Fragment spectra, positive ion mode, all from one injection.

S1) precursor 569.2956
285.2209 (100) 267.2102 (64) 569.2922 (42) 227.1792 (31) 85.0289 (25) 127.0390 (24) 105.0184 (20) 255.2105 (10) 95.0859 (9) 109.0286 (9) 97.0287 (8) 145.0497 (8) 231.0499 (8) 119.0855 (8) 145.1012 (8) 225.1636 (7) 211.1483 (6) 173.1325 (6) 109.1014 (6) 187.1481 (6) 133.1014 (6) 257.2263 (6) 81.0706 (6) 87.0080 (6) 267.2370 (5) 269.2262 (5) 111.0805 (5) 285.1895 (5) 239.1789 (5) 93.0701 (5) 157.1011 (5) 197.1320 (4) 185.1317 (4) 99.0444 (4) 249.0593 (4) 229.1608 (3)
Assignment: C29H45O11+; most likely C29H44O11 as [M+H]+. No structure assigned. Observed at 6.0 min.
Peak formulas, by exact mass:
  m/z 569.2922 C29H45O11+ (precursor)
  m/z 285.2209 C20H29O+
  m/z 269.2262 C20H29+
  m/z 267.2102 C20H27+
  m/z 257.2263 C19H29+
  m/z 255.2105 C19H27+
  m/z 239.1789 C18H23+
  m/z 231.0499 C9H11O7+
  m/z 227.1792 C17H23+
  m/z 225.1636 C17H21+
  m/z 211.1483 C16H19+
  m/z 197.1320 C15H17+
  m/z 187.1481 C14H19+
  m/z 173.1325 C13H17+
  m/z 157.1011 C12H13+
  m/z 145.1012 C11H13+
  m/z 145.0497 C6H9O4+
  m/z 133.1014 C10H13+
  m/z 127.0390 C6H7O3+
  m/z 119.0855 C9H11+
  m/z 111.0805 C7H11O+
  m/z 109.1014 C8H13+
  m/z 109.0286 C6H5O2+
  m/z 105.0184 C3H5O4+
  m/z 97.0287 C5H5O2+
  m/z 95.0859 C7H11+
  m/z 93.0701 C7H9+
  m/z 87.0080 C3H3O3+
  m/z 85.0289 C4H5O2+
  m/z 81.0706 C6H9+

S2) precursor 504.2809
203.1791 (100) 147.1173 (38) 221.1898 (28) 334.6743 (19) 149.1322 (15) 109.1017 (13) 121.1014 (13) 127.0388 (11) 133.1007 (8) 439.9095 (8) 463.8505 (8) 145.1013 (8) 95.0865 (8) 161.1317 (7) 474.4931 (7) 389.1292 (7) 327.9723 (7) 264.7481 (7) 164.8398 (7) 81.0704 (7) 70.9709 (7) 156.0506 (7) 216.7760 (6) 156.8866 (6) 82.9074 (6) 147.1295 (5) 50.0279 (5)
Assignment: Best ion formula, uncertain: C24H42NO10+. Observed at 6.0 min.
Peak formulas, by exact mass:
  m/z 221.1898 C15H25O+
  m/z 203.1791 C15H23+
  m/z 161.1317 C12H17+
  m/z 156.0506 C3H10NO6+
  m/z 149.1322 C11H17+
  m/z 147.1173 C11H15+
  m/z 145.1013 C11H13+
  m/z 133.1007 C10H13+
  m/z 127.0388 C6H7O3+
  m/z 121.1014 C9H13+
  m/z 109.1017 C8H13+
  m/z 95.0865 C7H11+
  m/z 81.0704 C6H9+

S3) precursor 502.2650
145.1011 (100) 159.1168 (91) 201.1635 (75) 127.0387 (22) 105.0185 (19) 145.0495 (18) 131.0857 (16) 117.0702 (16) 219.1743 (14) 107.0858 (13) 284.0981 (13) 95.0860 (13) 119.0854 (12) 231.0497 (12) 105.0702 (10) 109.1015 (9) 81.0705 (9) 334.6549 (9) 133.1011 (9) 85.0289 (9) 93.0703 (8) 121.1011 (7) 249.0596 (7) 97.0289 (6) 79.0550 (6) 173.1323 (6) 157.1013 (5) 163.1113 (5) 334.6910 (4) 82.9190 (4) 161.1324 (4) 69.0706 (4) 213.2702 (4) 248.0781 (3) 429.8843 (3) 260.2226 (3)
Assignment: C24H40NO10+; most likely C24H36O10 as [M+NH4]+. No structure assigned. Class: Prenol lipids. Observed at 6.0 min.
Peak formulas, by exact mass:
  m/z 284.0981 C9H18NO9+
  m/z 249.0596 C9H13O8+
  m/z 231.0497 C9H11O7+
  m/z 219.1743 C15H23O+
  m/z 201.1635 C15H21+
  m/z 173.1323 C13H17+
  m/z 163.1113 C11H15O+
  m/z 159.1168 C12H15+
  m/z 157.1013 C12H13+
  m/z 145.1011 C11H13+
  m/z 145.0495 C6H9O4+
  m/z 133.1011 C10H13+
  m/z 131.0857 C10H11+
  m/z 127.0387 C6H7O3+
  m/z 121.1011 C9H13+
  m/z 119.0854 C9H11+
  m/z 117.0702 C9H9+
  m/z 109.1015 C8H13+
  m/z 107.0858 C8H11+
  m/z 105.0702 C8H9+
  m/z 105.0185 C3H5O4+
  m/z 97.0289 C5H5O2+
  m/z 95.0860 C7H11+
  m/z 93.0703 C7H9+
  m/z 85.0289 C4H5O2+
  m/z 81.0705 C6H9+
  m/z 79.0550 C6H7+

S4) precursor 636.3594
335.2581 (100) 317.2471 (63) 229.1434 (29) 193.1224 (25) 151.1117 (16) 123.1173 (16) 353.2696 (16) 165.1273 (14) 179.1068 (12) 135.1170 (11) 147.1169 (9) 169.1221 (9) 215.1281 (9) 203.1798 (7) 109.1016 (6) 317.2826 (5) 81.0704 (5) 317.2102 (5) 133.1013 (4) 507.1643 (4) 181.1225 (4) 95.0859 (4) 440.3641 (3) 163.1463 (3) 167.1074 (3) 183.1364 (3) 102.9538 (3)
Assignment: Best ion formula, uncertain: C30H54NO13+. This scan alone may not settle the call. Observed at 6.0 min.
Peak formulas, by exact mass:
  m/z 353.2696 C21H37O4+
  m/z 335.2581 C21H35O3+
  m/z 317.2471 C21H33O2+
  m/z 317.2102 C20H29O3+
  m/z 229.1434 C12H21O4+
  m/z 215.1281 C11H19O4+
  m/z 203.1798 C15H23+
  m/z 193.1224 C12H17O2+
  m/z 179.1068 C11H15O2+
  m/z 169.1221 C10H17O2+
  m/z 165.1273 C11H17O+
  m/z 151.1117 C10H15O+
  m/z 147.1169 C11H15+
  m/z 135.1170 C10H15+
  m/z 133.1013 C10H13+
  m/z 123.1173 C9H15+
  m/z 109.1016 C8H13+
  m/z 81.0704 C6H9+

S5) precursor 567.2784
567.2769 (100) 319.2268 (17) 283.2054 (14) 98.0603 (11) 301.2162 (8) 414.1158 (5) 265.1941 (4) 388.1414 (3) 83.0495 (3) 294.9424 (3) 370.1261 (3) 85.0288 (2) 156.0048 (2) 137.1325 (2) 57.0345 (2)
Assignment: Fragments with one fitting formula: 137.1325 C10H17+, 98.0603 C5H8NO+, 85.0288 C4H5O2+, 83.0495 C5H7O+. No formula scored well. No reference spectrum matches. Observed at 6.0 min.

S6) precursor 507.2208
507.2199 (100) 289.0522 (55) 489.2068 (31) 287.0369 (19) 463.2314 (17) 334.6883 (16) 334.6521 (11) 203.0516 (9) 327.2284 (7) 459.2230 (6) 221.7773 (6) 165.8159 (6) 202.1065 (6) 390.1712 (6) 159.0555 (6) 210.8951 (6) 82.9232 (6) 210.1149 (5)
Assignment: Best ion formula, uncertain: C24H36NaO10+. Observed at 6.0 min.

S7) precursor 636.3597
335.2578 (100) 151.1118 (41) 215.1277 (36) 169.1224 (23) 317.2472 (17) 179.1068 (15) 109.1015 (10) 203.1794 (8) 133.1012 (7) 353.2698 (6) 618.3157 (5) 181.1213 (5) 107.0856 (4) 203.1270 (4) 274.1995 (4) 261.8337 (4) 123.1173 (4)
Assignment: Best ion formula, uncertain: C30H54NO13+. Observed at 6.1 min.
Peak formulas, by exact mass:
  m/z 353.2698 C21H37O4+
  m/z 335.2578 C21H35O3+
  m/z 317.2472 C21H33O2+
  m/z 215.1277 C11H19O4+
  m/z 203.1794 C15H23+
  m/z 203.1270 C10H19O4+
  m/z 179.1068 C11H15O2+
  m/z 169.1224 C10H17O2+
  m/z 151.1118 C10H15O+
  m/z 133.1012 C10H13+
  m/z 109.1015 C8H13+
  m/z 107.0856 C8H11+

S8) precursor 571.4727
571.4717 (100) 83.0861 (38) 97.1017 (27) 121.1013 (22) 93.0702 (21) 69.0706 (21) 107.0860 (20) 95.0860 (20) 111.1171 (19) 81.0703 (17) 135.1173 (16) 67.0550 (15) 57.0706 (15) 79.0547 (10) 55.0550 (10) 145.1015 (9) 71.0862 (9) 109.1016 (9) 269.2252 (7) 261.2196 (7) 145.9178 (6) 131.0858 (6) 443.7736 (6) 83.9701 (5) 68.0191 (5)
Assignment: Best ion formula, uncertain: C37H63O4+. Observed at 6.1 min.
Peak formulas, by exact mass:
  m/z 571.4717 C37H63O4+ (precursor)
  m/z 145.1015 C11H13+
  m/z 135.1173 C10H15+
  m/z 131.0858 C10H11+
  m/z 121.1013 C9H13+
  m/z 111.1171 C8H15+
  m/z 109.1016 C8H13+
  m/z 107.0860 C8H11+
  m/z 97.1017 C7H13+
  m/z 95.0860 C7H11+
  m/z 93.0702 C7H9+
  m/z 83.0861 C6H11+
  m/z 81.0703 C6H9+
  m/z 79.0547 C6H7+
  m/z 71.0862 C5H11+
  m/z 69.0706 C5H9+
  m/z 67.0550 C5H7+
  m/z 57.0706 C4H9+
  m/z 55.0550 C4H7+

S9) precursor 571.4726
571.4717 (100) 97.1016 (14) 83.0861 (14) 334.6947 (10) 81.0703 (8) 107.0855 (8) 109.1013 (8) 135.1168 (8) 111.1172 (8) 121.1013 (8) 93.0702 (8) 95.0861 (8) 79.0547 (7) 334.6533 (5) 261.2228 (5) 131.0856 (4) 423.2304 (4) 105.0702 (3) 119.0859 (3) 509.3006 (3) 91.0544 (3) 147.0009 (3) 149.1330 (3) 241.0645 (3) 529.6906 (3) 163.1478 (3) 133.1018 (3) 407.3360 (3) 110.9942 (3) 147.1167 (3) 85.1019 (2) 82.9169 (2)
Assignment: Best ion formula, uncertain: C37H63O4+. Observed at 6.1 min.
Peak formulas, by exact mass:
  m/z 571.4717 C37H63O4+ (precursor)
  m/z 163.1478 C12H19+
  m/z 149.1330 C11H17+
  m/z 147.1167 C11H15+
  m/z 135.1168 C10H15+
  m/z 133.1018 C10H13+
  m/z 131.0856 C10H11+
  m/z 121.1013 C9H13+
  m/z 119.0859 C9H11+
  m/z 111.1172 C8H15+
  m/z 109.1013 C8H13+
  m/z 107.0855 C8H11+
  m/z 105.0702 C8H9+
  m/z 97.1016 C7H13+
  m/z 95.0861 C7H11+
  m/z 93.0702 C7H9+
  m/z 91.0544 C7H7+
  m/z 85.1019 C6H13+
  m/z 83.0861 C6H11+
  m/z 81.0703 C6H9+
  m/z 79.0547 C6H7+

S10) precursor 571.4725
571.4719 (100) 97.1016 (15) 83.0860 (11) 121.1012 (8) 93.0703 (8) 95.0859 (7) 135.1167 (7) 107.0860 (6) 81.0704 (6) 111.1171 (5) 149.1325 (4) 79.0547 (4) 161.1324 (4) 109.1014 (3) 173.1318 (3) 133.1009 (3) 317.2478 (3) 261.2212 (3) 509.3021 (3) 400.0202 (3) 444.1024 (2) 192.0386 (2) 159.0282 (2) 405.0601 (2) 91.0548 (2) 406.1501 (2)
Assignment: Best ion formula, uncertain: C37H63O4+. Observed at 6.2 min.
Peak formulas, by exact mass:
  m/z 571.4719 C37H63O4+ (precursor)
  m/z 317.2478 C21H33O2+
  m/z 261.2212 C18H29O+
  m/z 173.1318 C13H17+
  m/z 161.1324 C12H17+
  m/z 149.1325 C11H17+
  m/z 135.1167 C10H15+
  m/z 133.1009 C10H13+
  m/z 121.1012 C9H13+
  m/z 111.1171 C8H15+
  m/z 109.1014 C8H13+
  m/z 107.0860 C8H11+
  m/z 97.1016 C7H13+
  m/z 95.0859 C7H11+
  m/z 93.0703 C7H9+
  m/z 91.0548 C7H7+
  m/z 83.0860 C6H11+
  m/z 81.0704 C6H9+
  m/z 79.0547 C6H7+

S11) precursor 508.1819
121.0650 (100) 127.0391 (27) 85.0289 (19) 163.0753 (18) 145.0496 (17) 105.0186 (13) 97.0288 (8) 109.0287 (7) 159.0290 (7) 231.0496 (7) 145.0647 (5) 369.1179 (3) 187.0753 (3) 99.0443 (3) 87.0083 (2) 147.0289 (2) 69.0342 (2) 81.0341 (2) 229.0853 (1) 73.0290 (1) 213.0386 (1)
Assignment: C24H30NO11+; most likely C24H26O11 as [M+NH4]+. No structure assigned. Observed at 6.2 min.
Peak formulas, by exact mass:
  m/z 231.0496 C9H11O7+
  m/z 163.0753 C10H11O2+
  m/z 159.0290 C6H7O5+
  m/z 145.0647 C10H9O+
  m/z 145.0496 C6H9O4+
  m/z 127.0391 C6H7O3+
  m/z 121.0650 C8H9O+
  m/z 109.0287 C6H5O2+
  m/z 105.0186 C3H5O4+
  m/z 97.0288 C5H5O2+
  m/z 85.0289 C4H5O2+

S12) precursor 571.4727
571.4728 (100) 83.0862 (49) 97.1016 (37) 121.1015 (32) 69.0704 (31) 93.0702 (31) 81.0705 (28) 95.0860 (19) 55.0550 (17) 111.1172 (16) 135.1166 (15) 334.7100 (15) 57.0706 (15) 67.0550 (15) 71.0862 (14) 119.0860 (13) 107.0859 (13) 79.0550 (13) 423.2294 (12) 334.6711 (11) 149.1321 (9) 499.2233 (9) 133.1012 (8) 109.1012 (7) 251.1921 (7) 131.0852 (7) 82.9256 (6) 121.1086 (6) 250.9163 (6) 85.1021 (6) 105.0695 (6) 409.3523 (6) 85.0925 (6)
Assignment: Best ion formula, uncertain: C37H63O4+. Observed at 6.2 min.
Peak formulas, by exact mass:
  m/z 571.4728 C37H63O4+ (precursor)
  m/z 149.1321 C11H17+
  m/z 135.1166 C10H15+
  m/z 133.1012 C10H13+
  m/z 131.0852 C10H11+
  m/z 121.1015 C9H13+
  m/z 119.0860 C9H11+
  m/z 111.1172 C8H15+
  m/z 109.1012 C8H13+
  m/z 107.0859 C8H11+
  m/z 105.0695 C8H9+
  m/z 97.1016 C7H13+
  m/z 95.0860 C7H11+
  m/z 93.0702 C7H9+
  m/z 85.1021 C6H13+
  m/z 83.0862 C6H11+
  m/z 81.0705 C6H9+
  m/z 79.0550 C6H7+
  m/z 71.0862 C5H11+
  m/z 69.0704 C5H9+
  m/z 67.0550 C5H7+
  m/z 57.0706 C4H9+
  m/z 55.0550 C4H7+

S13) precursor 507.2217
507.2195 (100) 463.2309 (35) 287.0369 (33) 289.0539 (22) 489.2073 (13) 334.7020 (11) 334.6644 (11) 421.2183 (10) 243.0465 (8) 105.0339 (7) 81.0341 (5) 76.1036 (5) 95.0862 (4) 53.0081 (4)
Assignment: C24H36NaO10+; most likely C24H36O10 as [M+Na]+. No structure assigned. Class: Prenol lipids. This scan alone may not settle the call. Observed at 6.2 min.
Peak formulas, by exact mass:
  m/z 507.2195 C24H36NaO10+ (precursor)
  m/z 463.2309 C23H36NaO8+ (CO2 lost)
  m/z 421.2183 C21H34NaO7+ (C3H2O3 lost)
  m/z 289.0539 C9H14NaO9+
  m/z 287.0369 C9H12NaO9+
  m/z 105.0339 C7H5O+
  m/z 95.0862 C7H11+
  m/z 81.0341 C5H5O+

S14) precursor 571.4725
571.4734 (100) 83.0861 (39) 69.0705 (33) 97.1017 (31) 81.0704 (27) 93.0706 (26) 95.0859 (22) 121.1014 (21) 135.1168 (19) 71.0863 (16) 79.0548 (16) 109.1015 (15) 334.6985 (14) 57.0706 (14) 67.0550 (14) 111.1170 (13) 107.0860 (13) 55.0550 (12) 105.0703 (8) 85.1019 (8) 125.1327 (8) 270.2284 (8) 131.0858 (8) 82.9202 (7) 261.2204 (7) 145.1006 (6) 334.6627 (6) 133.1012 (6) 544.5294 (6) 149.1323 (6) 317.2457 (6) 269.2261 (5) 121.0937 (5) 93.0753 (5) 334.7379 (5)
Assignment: Best ion formula, uncertain: C37H63O4+. Observed at 6.2 min.
Peak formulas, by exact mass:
  m/z 571.4734 C37H63O4+ (precursor)
  m/z 269.2261 C20H29+
  m/z 261.2204 C18H29O+
  m/z 149.1323 C11H17+
  m/z 145.1006 C11H13+
  m/z 135.1168 C10H15+
  m/z 133.1012 C10H13+
  m/z 131.0858 C10H11+
  m/z 125.1327 C9H17+
  m/z 121.1014 C9H13+
  m/z 111.1170 C8H15+
  m/z 109.1015 C8H13+
  m/z 107.0860 C8H11+
  m/z 105.0703 C8H9+
  m/z 97.1017 C7H13+
  m/z 95.0859 C7H11+
  m/z 93.0706 C7H9+
  m/z 85.1019 C6H13+
  m/z 83.0861 C6H11+
  m/z 81.0704 C6H9+
  m/z 79.0548 C6H7+
  m/z 71.0863 C5H11+
  m/z 69.0705 C5H9+
  m/z 67.0550 C5H7+
  m/z 57.0706 C4H9+
  m/z 55.0550 C4H7+

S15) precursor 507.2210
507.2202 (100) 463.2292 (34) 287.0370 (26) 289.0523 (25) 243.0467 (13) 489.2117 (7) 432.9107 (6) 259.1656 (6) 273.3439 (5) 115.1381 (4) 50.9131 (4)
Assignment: C24H36NaO10+; most likely C24H36O10 as [M+Na]+. No structure assigned. Observed at 6.2 min.
Peak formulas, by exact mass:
  m/z 507.2202 C24H36NaO10+ (precursor)
  m/z 489.2117 C24H34NaO9+ (H2O lost)
  m/z 463.2292 C23H36NaO8+ (CO2 lost)
  m/z 289.0523 C9H14NaO9+
  m/z 287.0370 C9H12NaO9+
  m/z 243.0467 C8H12NaO7+

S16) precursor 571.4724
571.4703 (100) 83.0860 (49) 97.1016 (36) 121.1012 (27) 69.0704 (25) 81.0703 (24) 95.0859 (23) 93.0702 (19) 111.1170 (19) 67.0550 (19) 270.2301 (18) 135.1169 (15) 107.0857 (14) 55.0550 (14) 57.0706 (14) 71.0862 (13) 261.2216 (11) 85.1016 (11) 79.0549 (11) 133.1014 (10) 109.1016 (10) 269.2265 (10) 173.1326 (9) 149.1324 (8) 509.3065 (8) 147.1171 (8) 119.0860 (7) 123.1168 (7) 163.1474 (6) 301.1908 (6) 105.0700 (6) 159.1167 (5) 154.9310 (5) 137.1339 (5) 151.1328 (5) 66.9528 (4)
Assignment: Best ion formula, uncertain: C37H63O4+. Observed at 6.2 min.
Peak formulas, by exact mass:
  m/z 571.4703 C37H63O4+ (precursor)
  m/z 269.2265 C20H29+
  m/z 261.2216 C18H29O+
  m/z 173.1326 C13H17+
  m/z 163.1474 C12H19+
  m/z 159.1167 C12H15+
  m/z 149.1324 C11H17+
  m/z 147.1171 C11H15+
  m/z 135.1169 C10H15+
  m/z 133.1014 C10H13+
  m/z 123.1168 C9H15+
  m/z 121.1012 C9H13+
  m/z 119.0860 C9H11+
  m/z 111.1170 C8H15+
  m/z 109.1016 C8H13+
  m/z 107.0857 C8H11+
  m/z 105.0700 C8H9+
  m/z 97.1016 C7H13+
  m/z 95.0859 C7H11+
  m/z 93.0702 C7H9+
  m/z 85.1016 C6H13+
  m/z 83.0860 C6H11+
  m/z 81.0703 C6H9+
  m/z 79.0549 C6H7+
  m/z 71.0862 C5H11+
  m/z 69.0704 C5H9+
  m/z 67.0550 C5H7+
  m/z 57.0706 C4H9+
  m/z 55.0550 C4H7+

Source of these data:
Species: Helianthus tuberosus
Acquired on: Orbitrap Fusion
Setting: botanical garden, adult live plants
Material: leaf
Data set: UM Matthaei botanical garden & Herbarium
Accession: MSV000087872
